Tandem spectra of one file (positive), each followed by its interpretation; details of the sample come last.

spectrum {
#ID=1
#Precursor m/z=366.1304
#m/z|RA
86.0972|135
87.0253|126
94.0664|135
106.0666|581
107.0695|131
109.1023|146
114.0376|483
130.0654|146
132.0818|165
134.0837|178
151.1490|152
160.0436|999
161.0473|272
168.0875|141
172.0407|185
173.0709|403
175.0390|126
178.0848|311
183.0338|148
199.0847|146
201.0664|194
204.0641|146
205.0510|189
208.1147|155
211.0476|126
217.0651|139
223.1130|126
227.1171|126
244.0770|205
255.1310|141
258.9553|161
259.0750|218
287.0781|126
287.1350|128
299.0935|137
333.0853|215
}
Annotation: By mass alone: 151.1490 C11H19+, 132.0818 C9H10N+, 130.0654 C9H8N+, 109.1023 C8H13+, 94.0664 C6H8N+, 86.0972 C5H12N+. No formula scored well. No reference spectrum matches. Retention time: 4.4 min.

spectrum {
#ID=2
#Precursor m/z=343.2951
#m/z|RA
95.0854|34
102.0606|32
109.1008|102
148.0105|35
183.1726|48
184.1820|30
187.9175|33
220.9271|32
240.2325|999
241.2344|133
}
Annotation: Ion formula C19H39N2O3+; adduct and structure open. A better scan would help confirm this. Estimated probability 0.97. Retention time: 5.4 min.
Peaks:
  109.1008 = C8H13+
  240.2325 = C15H30NO+

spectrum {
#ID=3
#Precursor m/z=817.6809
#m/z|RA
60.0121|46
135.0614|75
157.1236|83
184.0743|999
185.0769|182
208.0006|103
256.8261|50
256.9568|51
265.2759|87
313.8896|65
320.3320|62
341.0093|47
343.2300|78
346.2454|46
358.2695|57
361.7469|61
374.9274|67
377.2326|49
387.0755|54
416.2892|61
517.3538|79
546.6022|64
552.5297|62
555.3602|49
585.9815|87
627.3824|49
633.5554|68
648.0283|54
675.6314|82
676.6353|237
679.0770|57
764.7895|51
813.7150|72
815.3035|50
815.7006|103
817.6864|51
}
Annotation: Best ion formula, uncertain: C46H94N2O7P+. Estimated probability 0.58. Retention time: 7.9 min.
Peaks:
  157.1236 = C9H17O2+
  208.0006 = C5H7NO6P+
  320.3320 = C22H42N+
  633.5554 = C37H78O5P+
  676.6353 = C40H87NO4P+
  817.6864 = C46H94N2O7P+ precursor

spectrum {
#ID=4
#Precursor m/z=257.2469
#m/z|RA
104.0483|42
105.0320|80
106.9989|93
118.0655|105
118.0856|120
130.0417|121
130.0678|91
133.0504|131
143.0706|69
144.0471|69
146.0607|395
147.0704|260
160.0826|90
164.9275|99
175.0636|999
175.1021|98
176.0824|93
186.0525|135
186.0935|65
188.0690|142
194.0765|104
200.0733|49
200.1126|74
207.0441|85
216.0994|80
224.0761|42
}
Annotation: No formula scored well. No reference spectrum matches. Retention time: 8.0 min.

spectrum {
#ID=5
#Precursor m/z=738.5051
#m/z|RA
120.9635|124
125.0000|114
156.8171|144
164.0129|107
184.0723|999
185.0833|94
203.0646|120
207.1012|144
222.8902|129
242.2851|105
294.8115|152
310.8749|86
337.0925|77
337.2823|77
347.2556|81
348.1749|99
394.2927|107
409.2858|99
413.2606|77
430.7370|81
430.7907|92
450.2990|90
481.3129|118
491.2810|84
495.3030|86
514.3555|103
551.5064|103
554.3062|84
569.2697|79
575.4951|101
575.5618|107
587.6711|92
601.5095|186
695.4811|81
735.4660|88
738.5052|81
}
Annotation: Best ion formula, uncertain: C41H73NO8P+. Estimated probability 0.65. Retention time: 8.1 min.
Peaks:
  125.0000 = C2H6O4P+
  184.0723 = C5H15NO4P+
  207.1012 = C12H15O3+
  242.2851 = C16H36N+
  347.2556 = C22H35O3+
  409.2858 = C24H42O3P+
  450.2990 = C22H45NO6P+
  514.3555 = C31H48NO5+
  738.5052 = C41H73NO8P+ precursor

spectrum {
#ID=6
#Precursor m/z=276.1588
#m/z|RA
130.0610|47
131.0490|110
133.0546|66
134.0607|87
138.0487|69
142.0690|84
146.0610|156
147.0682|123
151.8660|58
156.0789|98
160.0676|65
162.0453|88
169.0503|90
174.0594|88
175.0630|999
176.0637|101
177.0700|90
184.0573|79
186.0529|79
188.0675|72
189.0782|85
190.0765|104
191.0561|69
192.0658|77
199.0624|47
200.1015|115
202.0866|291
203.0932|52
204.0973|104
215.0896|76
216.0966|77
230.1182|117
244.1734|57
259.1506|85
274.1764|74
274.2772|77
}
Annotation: Likely formula C16H21NO3 ([M+H]+, ion C16H22NO3+). Class: Quinolines and derivatives. Estimated probability 0.85. Retention time: 8.6 min.
Peaks:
  131.0490 = C9H7O+
  134.0607 = C8H8NO+
  146.0610 = C9H8NO+
  192.0658 = C10H10NO3+ (loss of C6H12)
  202.0866 = C12H12NO2+ (loss of C4H10O)
  230.1182 = C14H16NO2+ (loss of C2H6O)
Possible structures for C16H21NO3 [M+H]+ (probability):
  3-hydroxy-2-(7-hydroxyheptyl)-1H-quinolin-4-one, OCCCCCCCc1nc2ccccc2c(O)c1O (in silico) (0.10)
  other (0.90)

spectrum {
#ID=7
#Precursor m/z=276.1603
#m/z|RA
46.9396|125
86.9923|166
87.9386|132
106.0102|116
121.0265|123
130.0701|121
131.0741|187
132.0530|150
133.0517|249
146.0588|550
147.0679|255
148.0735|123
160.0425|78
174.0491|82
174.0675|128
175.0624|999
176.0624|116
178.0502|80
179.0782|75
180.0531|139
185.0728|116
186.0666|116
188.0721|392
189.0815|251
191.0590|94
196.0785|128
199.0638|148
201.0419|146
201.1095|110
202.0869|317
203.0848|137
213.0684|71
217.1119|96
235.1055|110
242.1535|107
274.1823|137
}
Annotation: Likely formula C16H21NO3 ([M+H]+, ion C16H22NO3+). Estimated probability 0.82. Retention time: 9.1 min.
Peaks:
  146.0588 = C9H8NO+
  178.0502 = C9H8NO3+ (loss of C7H14)
  188.0721 = C11H10NO2+ (loss of C5H12O)
  202.0869 = C12H12NO2+ (loss of C4H10O)

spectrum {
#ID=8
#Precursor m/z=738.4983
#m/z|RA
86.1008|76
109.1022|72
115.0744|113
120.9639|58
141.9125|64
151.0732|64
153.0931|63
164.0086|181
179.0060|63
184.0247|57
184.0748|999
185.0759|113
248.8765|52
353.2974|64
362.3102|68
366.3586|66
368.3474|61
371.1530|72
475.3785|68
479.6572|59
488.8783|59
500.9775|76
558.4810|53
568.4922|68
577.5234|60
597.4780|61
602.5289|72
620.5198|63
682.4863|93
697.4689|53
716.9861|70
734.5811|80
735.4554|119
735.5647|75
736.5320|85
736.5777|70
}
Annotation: Best ion formula, uncertain: C39H74NNaO8P+. Another ion of the same compound would help confirm this. Estimated probability 0.72. Retention time: 9.4 min.
Peaks:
  109.1022 = C8H13+
  115.0744 = C6H11O2+
  151.0732 = C7H12NaO2+
  164.0086 = C2H8NNaO4P+
  184.0247 = C7H6NO5+
  577.5234 = C37H69O4+
  602.5289 = C35H73NO4P+
  682.4863 = C38H69NO7P+ (loss of CH5NaO)

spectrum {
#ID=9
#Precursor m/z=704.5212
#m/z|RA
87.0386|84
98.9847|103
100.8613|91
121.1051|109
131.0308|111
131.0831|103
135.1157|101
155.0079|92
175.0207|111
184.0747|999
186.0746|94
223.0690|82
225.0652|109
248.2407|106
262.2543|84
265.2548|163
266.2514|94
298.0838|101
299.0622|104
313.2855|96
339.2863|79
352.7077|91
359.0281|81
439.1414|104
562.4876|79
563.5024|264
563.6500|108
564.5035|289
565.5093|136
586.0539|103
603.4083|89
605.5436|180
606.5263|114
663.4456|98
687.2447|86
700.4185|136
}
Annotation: Best ion formula, uncertain: C38H75NO8P+. Estimated probability 0.83. Retention time: 10.1 min.
Peaks:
  98.9847 = H4O4P+
  135.1157 = C10H15+
  186.0746 = C8H12NO4+
  262.2543 = C18H32N+
  265.2548 = C18H33O+
  563.5024 = C36H67O4+

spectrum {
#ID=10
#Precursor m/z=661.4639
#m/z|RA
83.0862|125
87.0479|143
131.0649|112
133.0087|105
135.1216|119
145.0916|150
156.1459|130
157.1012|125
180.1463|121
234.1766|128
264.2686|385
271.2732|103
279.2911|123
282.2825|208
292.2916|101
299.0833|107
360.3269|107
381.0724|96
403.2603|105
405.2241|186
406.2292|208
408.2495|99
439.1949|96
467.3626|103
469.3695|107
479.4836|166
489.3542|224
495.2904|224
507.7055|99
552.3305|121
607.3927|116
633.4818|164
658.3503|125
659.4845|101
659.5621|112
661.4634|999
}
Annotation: By mass alone: 157.1012 C12H13+, 83.0862 C6H11+. No formula scored well. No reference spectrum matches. Retention time: 10.5 min.

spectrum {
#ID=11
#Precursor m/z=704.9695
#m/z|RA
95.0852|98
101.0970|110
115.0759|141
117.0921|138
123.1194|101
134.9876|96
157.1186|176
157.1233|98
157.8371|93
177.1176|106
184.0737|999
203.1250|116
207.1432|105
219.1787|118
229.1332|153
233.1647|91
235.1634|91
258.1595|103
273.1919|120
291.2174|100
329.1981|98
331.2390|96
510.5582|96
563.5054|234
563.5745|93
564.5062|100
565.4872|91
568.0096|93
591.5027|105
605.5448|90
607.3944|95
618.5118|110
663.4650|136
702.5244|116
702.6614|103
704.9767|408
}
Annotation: By mass alone: 157.1233 C9H17O2+, 117.0921 C6H13O2+, 101.0970 C6H13O+. No formula scored well. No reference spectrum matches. Retention time: 10.5 min.

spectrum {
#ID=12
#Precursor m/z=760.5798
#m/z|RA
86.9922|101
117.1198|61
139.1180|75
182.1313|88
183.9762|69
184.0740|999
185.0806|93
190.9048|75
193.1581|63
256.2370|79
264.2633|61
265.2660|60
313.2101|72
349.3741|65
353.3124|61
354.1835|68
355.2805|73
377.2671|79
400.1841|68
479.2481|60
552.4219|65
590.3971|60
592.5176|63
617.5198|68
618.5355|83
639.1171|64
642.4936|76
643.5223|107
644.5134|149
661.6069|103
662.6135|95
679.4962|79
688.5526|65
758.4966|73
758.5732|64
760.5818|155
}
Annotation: Tentatively the lipid PC 34:1 (C42H82NO8P, [M+H]+). Estimated probability 0.65. Retention time: 10.8 min.
Peaks:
  184.0740 = C5H15NO4P+
  185.0806 = C9H13O4+
  193.1581 = C13H21O+
  377.2671 = C23H37O4+
  643.5223 = C41H72O3P+
  662.6135 = C42H80NO4+ (loss of H3PO4)
  760.5818 = C42H83NO8P+ precursor

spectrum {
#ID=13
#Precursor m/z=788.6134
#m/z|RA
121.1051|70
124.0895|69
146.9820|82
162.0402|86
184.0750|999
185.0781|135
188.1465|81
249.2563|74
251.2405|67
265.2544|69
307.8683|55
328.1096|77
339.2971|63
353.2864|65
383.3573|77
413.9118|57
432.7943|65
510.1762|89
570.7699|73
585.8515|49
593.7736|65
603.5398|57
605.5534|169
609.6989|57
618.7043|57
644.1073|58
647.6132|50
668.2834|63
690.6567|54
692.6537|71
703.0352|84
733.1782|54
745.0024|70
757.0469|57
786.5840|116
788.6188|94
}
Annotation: Likely formula C44H86NO8P ([M+H]+, ion C44H87NO8P+). Class: Glycerophospholipids. Estimated probability 0.75. Retention time: 13.4 min.
Peaks:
  162.0402 = C5H8NO5+
  184.0750 = C12H10NO+
  249.2563 = C18H33+
  265.2544 = C18H33O+
  353.2864 = C25H37O+
  647.6132 = C39H84O4P+
  692.6537 = C44H86NO4+ (loss of HO4P)
  788.6188 = C44H87NO8P+ precursor

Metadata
Source given for the study: Homo sapiens
Mass spectrometer: maXis
Preparation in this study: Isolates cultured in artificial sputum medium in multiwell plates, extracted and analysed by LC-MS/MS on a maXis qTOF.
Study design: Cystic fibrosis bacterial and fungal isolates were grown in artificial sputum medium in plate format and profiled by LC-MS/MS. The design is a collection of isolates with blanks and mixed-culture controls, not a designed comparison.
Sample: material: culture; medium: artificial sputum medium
Dataset: CF Strains ASM Media
